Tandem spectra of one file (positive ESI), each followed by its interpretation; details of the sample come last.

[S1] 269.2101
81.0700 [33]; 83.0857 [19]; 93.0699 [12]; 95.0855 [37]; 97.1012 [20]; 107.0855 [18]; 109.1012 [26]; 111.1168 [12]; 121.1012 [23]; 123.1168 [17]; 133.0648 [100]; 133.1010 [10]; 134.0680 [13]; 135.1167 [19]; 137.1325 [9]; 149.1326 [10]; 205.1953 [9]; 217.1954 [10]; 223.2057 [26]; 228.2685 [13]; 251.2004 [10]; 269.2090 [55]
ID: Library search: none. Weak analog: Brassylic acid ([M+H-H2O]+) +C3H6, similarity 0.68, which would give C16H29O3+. Tentative formulas, best first: C16H29O3+ (92% of fragment height). Assuming C16H29O3+: peaks explained: 251.2004 C16H27O2+, 223.2057 C15H27O+, 205.1953 C15H25+, 149.1326 C11H17+, 137.1325 C10H17+, 133.1010 C10H13+, 133.0648 C9H9O+, 111.1168 C8H15+, 109.1012 C8H13+, 107.0855 C8H11+, 97.1012 C7H13+, 95.0855 C7H11+, 93.0699 C7H9+, 83.0857 C6H11+, 81.0700 C6H9+. Losses from the precursor: H2O to 251.2004, CH2O2 to 223.2057. It comes off at 5.9 min.

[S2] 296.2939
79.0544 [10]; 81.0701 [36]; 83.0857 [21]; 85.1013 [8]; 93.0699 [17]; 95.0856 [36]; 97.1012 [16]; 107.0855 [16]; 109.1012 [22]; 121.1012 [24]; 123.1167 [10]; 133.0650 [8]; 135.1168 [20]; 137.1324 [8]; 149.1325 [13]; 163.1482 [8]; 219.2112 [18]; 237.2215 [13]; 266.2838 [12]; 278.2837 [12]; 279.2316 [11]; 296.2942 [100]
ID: Tentative composition C19H38NO+. This scan alone may not settle the call. It comes off at 6.0 min.
Peak assignments: 79.0544: C6H7+ | 81.0701: C6H9+ | 83.0857: C6H11+ | 85.1013: C6H13+ | 93.0699: C7H9+ | 95.0856: C7H11+ | 97.1012: C7H13+ loss of C12H25NO | 107.0855: C8H11+ loss of C11H27NO | 109.1012: C8H13+ loss of C11H25NO | 137.1324: C10H17+ loss of C9H21NO | 149.1325: C11H17+ loss of C8H21NO | 219.2112: C16H27+ loss of C3H11NO | 237.2215: C16H29O+ loss of C3H9N | 266.2838: C18H36N+ loss of CH2O | 278.2837: C19H36N+ loss of H2O | 296.2942: precursor

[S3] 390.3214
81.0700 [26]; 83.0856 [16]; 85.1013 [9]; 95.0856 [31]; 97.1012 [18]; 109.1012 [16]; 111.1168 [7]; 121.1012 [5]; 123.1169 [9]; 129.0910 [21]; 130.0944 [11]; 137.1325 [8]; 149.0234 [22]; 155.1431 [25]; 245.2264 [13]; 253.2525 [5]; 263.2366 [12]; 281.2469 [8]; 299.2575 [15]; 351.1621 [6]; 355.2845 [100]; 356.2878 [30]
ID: Probably MG 18:1;O, C21H40O5, as [M+NH4]+. It comes off at 6.4 min.
Peak assignments: 81.0700: C6H9+ | 83.0856: C6H11+ | 85.1013: C6H13+ | 95.0856: C7H11+ | 97.1012: C7H13+ | 109.1012: C8H13+ | 111.1168: C8H15+ | 129.0910: C7H13O2+ | 137.1325: C10H17+ | 155.1431: C10H19O+ | 245.2264: C18H29+ loss of C3H15NO5 | 253.2525: C17H33O+ loss of C4H11NO4 | 263.2366: C18H31O+ loss of C3H13NO4 | 281.2469: C18H33O2+ loss of C3H11NO3 | 299.2575: C18H35O3+ loss of C3H9NO2 | 355.2845: C21H39O4+ loss of H2O + NH3

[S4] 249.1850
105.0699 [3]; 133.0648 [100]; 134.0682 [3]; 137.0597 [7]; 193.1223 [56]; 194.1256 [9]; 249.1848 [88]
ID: [M+H]+ of C16H24O2; best candidate, uncertain: 3',5'-Bis(tert-butyl)-4'-hydroxyacetophenone, CC(=O)c1cc(C(C)(C)C)c(O)c(C(C)(C)C)c1. It comes off at 6.0 min.
Peak assignments: 133.0648: C9H9O+ loss of C7H16O | 137.0597: C8H9O2+ loss of C8H16 | 193.1223: C12H17O2+ loss of C4H8 | 249.1848: precursor
Candidates for C16H24O2 [M+H]+, with the chance of each: 3',5'-Bis(tert-butyl)-4'-hydroxyacetophenone, CC(=O)c1cc(C(C)(C)C)c(O)c(C(C)(C)C)c1 0.57 | 2,5-bis(3-methylbutyl)cyclohexa-2,5-diene-1,4-dione, CC(C)CCC1=CC(=O)C(CCC(C)C)=CC1=O 0.05 | 1-(3,5-dibutyl-4-hydroxyphenyl)ethanone, CCCCc1cc(C(C)=O)cc(CCCC)c1O 0.03 | other 0.35

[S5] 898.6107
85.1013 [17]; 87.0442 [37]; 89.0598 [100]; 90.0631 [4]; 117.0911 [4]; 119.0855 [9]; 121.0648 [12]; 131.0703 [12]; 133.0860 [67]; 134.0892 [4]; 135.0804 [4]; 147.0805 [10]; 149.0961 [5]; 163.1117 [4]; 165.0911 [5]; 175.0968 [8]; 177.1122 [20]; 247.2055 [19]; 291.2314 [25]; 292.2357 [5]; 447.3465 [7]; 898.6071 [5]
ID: [M+NH4]+ of C45H84O16; a weak lead is CCCCCCCCCc1ccc(OCCOCCOCCOCCOCCOCCOCCOCCOCCOCCOCCOCCOCCOCCOCCO)cc1 or something close to it. It comes off at 6.2 min.
Peak assignments: 85.1013: C6H13+ | 87.0442: C4H7O2+ | 89.0598: C4H9O2+ | 119.0855: C9H11+ | 121.0648: C8H9O+ | 131.0703: C6H11O3+ | 133.0860: C6H13O3+ | 135.0804: C9H11O+ | 147.0805: C10H11O+ | 149.0961: C10H13O+ | 163.1117: C11H15O+ | 165.0911: C10H13O2+ | 175.0968: C8H15O4+ | 177.1122: C8H17O4+ | 247.2055: C17H27O+ | 291.2314: C19H31O2+ | 447.3465: C28H47O4+ | 898.6071: precursor
Candidates for C45H84O16 [M+NH4]+, with the chance of each: CCCCCCCCCc1ccc(OCCOCCOCCOCCOCCOCCOCCOCCOCCOCCOCCOCCOCCOCCOCCO)cc1 0.39 | CCC(C)CCC(CC)c1ccc(OCCOCCOCCOCCOCCOCCOCCOCCOCCOCCOCCOCCOCCOCCOCCO)cc1 0.04 | other 0.57

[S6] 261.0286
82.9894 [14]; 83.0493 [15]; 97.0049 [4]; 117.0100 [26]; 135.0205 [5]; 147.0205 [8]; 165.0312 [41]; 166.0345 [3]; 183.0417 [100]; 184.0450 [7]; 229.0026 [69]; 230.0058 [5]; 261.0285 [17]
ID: Reads as calcium adduct ion (CaC8H13O7+). It comes off at 6.2 min.

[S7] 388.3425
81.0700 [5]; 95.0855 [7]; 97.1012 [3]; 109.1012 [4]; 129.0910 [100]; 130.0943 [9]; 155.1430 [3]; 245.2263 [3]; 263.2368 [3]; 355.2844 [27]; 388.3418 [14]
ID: Tentative composition C22H46NO4+. This scan alone may not settle the call. It comes off at 6.4 min.
Peak assignments: 81.0700: C6H9+ | 95.0855: C7H11+ | 129.0910: C7H13O2+ | 388.3418: precursor

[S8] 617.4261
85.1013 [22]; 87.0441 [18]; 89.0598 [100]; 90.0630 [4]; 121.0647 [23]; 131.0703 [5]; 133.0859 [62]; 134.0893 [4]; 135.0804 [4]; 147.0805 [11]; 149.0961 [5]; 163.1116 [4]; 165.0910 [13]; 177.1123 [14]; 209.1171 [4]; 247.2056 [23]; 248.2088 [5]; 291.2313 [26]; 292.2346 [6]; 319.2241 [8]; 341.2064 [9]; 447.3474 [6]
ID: Likely Nonoxynol-9, CCCCCCCCCc1ccc(OCCOCCOCCOCCOCCOCCOCCOCCOCCO)cc1 or a close isomer (C33H60O10, [M+H]+). It comes off at 6.4 min.
Peak assignments: 85.1013: C6H13+ | 87.0441: C4H7O2+ | 89.0598: C4H9O2+ | 121.0647: C8H9O+ | 131.0703: C6H11O3+ | 133.0859: C6H13O3+ | 147.0805: C10H11O+ | 149.0961: C10H13O+ | 165.0910: C10H13O2+ | 177.1123: C8H17O4+ | 209.1171: C12H17O3+ | 247.2056: C17H27O+ | 291.2313: C19H31O2+
Candidates for C33H60O10 [M+H]+, with the chance of each: Nonoxynol-9, CCCCCCCCCc1ccc(OCCOCCOCCOCCOCCOCCOCCOCCOCCO)cc1 0.38 | CCC(C)CC(C)(CC)c1ccc(OCCOCCOCCOCCOCCOCCOCCOCCOCCO)cc1 0.13 | CCC(C)CCC(CC)c1ccc(OCCOCCOCCOCCOCCOCCOCCOCCOCCO)cc1 0.09 | CCCCCCC(C)(C)c1ccc(OCCOCCOCCOCCOCCOCCOCCOCCOCCO)cc1 0.06 | other 0.34

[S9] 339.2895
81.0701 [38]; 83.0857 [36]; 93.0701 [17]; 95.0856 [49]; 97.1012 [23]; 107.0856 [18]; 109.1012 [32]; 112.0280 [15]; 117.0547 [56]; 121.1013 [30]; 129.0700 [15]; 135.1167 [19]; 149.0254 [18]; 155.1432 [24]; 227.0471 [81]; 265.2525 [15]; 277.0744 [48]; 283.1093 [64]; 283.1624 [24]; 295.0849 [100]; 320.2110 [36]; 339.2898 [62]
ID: Tentative composition C21H39O3+. It comes off at 6.1 min.

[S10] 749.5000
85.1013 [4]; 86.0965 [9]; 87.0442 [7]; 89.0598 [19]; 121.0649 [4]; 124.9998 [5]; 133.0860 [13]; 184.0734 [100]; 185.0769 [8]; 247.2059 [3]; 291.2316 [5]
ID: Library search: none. No confident formula. Small ions: 89.0598 C4H9O2+, 87.0442 C4H7O2+, 86.0965 C5H12N+. Possible markers: 89.0598 (polyethylene glycol unit). It comes off at 6.3 min.

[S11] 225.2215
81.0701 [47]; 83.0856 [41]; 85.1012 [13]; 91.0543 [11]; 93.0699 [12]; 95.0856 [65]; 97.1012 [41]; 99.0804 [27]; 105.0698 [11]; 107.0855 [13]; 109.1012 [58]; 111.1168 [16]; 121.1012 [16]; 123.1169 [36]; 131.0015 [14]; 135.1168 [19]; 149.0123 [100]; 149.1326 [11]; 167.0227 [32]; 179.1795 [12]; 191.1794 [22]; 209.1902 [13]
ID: Ion formula C15H29O+; adduct and structure open. It comes off at 6.0 min.
Peak assignments: 81.0701: C6H9+ loss of C9H20O | 83.0856: C6H11+ loss of C9H18O | 85.1012: C6H13+ loss of C9H16O | 93.0699: C7H9+ loss of C8H20O | 95.0856: C7H11+ loss of C8H18O | 97.1012: C7H13+ loss of C8H16O | 99.0804: C6H11O+ loss of C9H18 | 107.0855: C8H11+ loss of C7H18O | 109.1012: C8H13+ loss of C7H16O | 111.1168: C8H15+ loss of C7H14O | 179.1795: C13H23+ loss of C2H6O | 191.1794: C14H23+ loss of CH6O | 209.1902: C14H25O+ loss of CH4

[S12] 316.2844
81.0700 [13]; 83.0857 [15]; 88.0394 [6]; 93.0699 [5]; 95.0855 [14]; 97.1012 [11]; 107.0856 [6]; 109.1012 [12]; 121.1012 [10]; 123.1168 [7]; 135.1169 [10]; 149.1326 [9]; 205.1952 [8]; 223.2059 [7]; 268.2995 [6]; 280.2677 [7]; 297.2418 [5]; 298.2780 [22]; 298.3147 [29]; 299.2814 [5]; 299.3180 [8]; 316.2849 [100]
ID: Tentative composition C18H38NO3+. It comes off at 6.3 min.
Peak assignments: 81.0700: C6H9+ | 83.0857: C6H11+ | 88.0394: C3H6NO2+ | 93.0699: C7H9+ | 95.0855: C7H11+ | 97.1012: C7H13+ | 107.0856: C8H11+ | 109.1012: C8H13+ | 149.1326: C11H17+ loss of C7H21NO3 | 205.1952: C15H25+ loss of C3H13NO3 | 223.2059: C15H27O+ loss of C3H11NO2 | 316.2849: precursor

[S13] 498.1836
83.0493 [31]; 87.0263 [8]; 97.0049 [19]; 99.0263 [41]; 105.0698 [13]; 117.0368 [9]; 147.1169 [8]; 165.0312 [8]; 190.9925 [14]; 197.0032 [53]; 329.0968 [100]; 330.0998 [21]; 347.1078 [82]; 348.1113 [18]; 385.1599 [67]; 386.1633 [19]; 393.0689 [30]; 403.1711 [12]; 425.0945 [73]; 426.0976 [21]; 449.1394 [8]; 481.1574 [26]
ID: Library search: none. No confident formula. Losses from the precursor: NH3 to 481.1574. Small ions: 147.1169 C11H15+, 105.0698 C8H9+. It comes off at 6.0 min.

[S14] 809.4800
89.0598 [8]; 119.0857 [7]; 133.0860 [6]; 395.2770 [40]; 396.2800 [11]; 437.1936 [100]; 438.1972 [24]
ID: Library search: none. No confident formula. Small ions: 119.0857 C9H11+, 89.0598 C4H9O2+. It comes off at 6.1 min.

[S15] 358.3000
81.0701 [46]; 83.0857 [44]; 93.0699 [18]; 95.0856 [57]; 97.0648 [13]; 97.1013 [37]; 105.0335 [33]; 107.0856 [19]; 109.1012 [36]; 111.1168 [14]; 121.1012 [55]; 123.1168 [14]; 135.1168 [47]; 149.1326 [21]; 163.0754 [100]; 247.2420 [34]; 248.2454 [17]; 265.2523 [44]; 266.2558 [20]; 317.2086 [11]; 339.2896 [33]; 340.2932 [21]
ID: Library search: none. No confident formula. Small ions: 149.1326 C11H17+, 111.1168 C8H15+, 109.1012 C8H13+, 107.0856 C8H11+, 97.1013 C7H13+, 95.0856 C7H11+, 93.0699 C7H9+, 83.0857 C6H11+, 81.0701 C6H9+. It comes off at 6.1 min.

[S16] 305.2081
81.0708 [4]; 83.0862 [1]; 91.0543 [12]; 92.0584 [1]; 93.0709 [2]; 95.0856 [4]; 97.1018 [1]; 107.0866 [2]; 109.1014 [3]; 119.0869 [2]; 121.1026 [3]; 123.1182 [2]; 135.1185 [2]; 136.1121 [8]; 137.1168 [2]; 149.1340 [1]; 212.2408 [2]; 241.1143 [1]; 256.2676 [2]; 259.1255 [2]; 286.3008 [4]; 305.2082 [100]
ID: Tentative composition C17H30NaO3+. Another ion of the same compound would help confirm this. It comes off at 6.0 min.

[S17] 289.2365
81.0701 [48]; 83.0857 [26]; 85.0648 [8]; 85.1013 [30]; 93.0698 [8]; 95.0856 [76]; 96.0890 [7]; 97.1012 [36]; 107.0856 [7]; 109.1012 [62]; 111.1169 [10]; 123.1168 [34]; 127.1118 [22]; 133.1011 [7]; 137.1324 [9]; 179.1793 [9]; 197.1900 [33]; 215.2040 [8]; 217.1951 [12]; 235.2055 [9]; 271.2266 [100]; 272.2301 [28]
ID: Probably MG 13:0, C16H32O4, as [M+H]+. It comes off at 6.1 min.
Peak assignments: 81.0701: C6H9+ | 83.0857: C6H11+ | 85.0648: C5H9O+ | 85.1013: C6H13+ | 93.0698: C7H9+ loss of C9H24O4 | 95.0856: C7H11+ loss of C9H22O4 | 97.1012: C7H13+ loss of C9H20O4 | 107.0856: C8H11+ loss of C8H22O4 | 109.1012: C8H13+ loss of C8H20O4 | 111.1169: C8H15+ loss of C8H18O4 | 127.1118: C8H15O+ loss of C8H18O3 | 133.1011: C10H13+ loss of C6H20O4 | 137.1324: C10H17+ loss of C6H16O4 | 179.1793: C13H23+ loss of C3H10O4 | 197.1900: C13H25O+ loss of C3H8O3 | 217.1951: C16H25+ loss of H8O4 | 235.2055: C16H27O+ loss of 3 H2O | 271.2266: C16H31O3+ loss of H2O

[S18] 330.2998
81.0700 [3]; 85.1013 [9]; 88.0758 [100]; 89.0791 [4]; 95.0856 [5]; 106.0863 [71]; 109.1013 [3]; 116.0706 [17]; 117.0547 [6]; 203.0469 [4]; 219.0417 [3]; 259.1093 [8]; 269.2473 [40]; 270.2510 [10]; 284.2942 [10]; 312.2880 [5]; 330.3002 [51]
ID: [M+H]+ of C19H39NO3; a weak lead is N,N-bis(2-hydroxyethyl)pentadecanamide, CCCCCCCCCCCCCCC(=O)N(CCO)CCO or something close to it. Class: Fatty Acyls. It comes off at 6.1 min.
Peak assignments: 85.1013: C6H13+ | 88.0758: C4H10NO+ | 95.0856: C7H11+ | 106.0863: C4H12NO2+ | 116.0706: C5H10NO2+ | 117.0547: C5H9O3+ | 269.2473: C17H33O2+ loss of C2H7NO | 284.2942: C18H38NO+ loss of CH2O2 | 312.2880: C19H38NO2+ loss of H2O | 330.3002: precursor
Candidates for C19H39NO3 [M+H]+, with the chance of each: N,N-bis(2-hydroxyethyl)pentadecanamide, CCCCCCCCCCCCCCC(=O)N(CCO)CCO 0.53 | other 0.47

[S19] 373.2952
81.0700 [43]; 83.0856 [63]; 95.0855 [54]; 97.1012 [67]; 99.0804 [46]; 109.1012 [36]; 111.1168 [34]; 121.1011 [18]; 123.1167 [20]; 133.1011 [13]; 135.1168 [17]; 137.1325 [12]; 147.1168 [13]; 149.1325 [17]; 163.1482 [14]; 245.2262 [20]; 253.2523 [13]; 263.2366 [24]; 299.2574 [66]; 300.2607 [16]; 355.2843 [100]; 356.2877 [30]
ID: Tentatively the lipid MG 18:1;O (C21H40O5, [M+H]+). It comes off at 6.2 min.
Peak assignments: 81.0700: C6H9+ | 83.0856: C6H11+ | 95.0855: C7H11+ | 97.1012: C7H13+ | 99.0804: C6H11O+ | 109.1012: C8H13+ | 111.1168: C8H15+ | 133.1011: C10H13+ | 137.1325: C10H17+ | 147.1168: C11H15+ | 149.1325: C11H17+ | 163.1482: C12H19+ | 245.2262: C18H29+ loss of C3H12O5 | 253.2523: C17H33O+ loss of C4H8O4 | 263.2366: C18H31O+ loss of C3H10O4 | 299.2574: C18H35O3+ loss of C3H6O2 | 355.2843: C21H39O4+ loss of H2O

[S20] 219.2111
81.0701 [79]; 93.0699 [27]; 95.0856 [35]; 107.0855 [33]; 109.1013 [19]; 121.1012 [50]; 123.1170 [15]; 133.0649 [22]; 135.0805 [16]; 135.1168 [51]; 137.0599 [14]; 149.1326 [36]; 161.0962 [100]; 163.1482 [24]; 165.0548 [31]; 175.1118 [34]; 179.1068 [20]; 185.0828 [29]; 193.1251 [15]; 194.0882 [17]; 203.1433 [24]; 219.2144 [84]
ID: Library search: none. No confident formula. Losses from the precursor: C4H8 to 163.1482. Small ions: 163.1482 C12H19+, 149.1326 C11H17+, 109.1013 C8H13+, 107.0855 C8H11+, 95.0856 C7H11+, 93.0699 C7H9+, 81.0701 C6H9+. It comes off at 6.1 min.

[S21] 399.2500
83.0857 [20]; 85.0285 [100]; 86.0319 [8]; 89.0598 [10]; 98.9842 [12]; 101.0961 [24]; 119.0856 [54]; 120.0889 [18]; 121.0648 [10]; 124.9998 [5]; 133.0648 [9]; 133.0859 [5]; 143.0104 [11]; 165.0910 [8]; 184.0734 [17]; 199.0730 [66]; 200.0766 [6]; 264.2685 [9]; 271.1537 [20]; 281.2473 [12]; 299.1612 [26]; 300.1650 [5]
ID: [M+H]+ of C18H39O7P; best candidate, uncertain: Tri(butoxyethyl)phosphate, CCCCOCCOP(=O)(OCCOCCCC)OCCOCCCC. It comes off at 6.1 min.
Peak assignments: 83.0857: C6H11+ | 85.0285: C4H5O2+ | 89.0598: C4H9O2+ | 98.9842: H4O4P+ | 101.0961: C6H13O+ | 119.0856: C9H11+ | 121.0648: C8H9O+ | 124.9998: C2H6O4P+ | 133.0648: C9H9O+ | 133.0859: C6H13O3+ | 143.0104: C2H8O5P+ | 165.0910: C10H13O2+ | 184.0734: C9H12O4+• | 199.0730: C6H16O5P+ | 299.1612: C12H28O6P+ loss of C6H12O
Candidates for C18H39O7P [M+H]+, with the chance of each: Tri(butoxyethyl)phosphate, CCCCOCCOP(=O)(OCCOCCCC)OCCOCCCC 0.56 | tris[2-(2-methylpropoxy)ethyl] phosphate, CC(C)COCCOP(=O)(OCCOCC(C)C)OCCOCC(C)C 0.04 | tris[1-(2-methylpropoxy)ethyl] phosphate, CC(C)COC(C)OP(=O)(OC(C)OCC(C)C)OC(C)OCC(C)C 0.04 | other 0.36

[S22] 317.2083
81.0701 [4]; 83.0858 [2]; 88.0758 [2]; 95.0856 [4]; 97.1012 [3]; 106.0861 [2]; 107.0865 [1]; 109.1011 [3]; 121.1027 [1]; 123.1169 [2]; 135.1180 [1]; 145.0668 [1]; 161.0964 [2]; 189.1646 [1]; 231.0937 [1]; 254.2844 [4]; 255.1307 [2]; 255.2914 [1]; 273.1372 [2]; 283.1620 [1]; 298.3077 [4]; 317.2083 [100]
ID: Ion formula C18H30NaO3+; adduct and structure open. Another ion of the same compound would help confirm this. It comes off at 6.0 min.

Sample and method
Organisms in the study include: Homo sapiens, Propionibacterium acnes
MS platform: Q Exactive
Preparation in this study: Hair follicle extracts analysed by LC-MS/MS on a Q Exactive (untargeted); targeted detection on a triple quadrupole.
Dataset: hair follicles propimycin detection
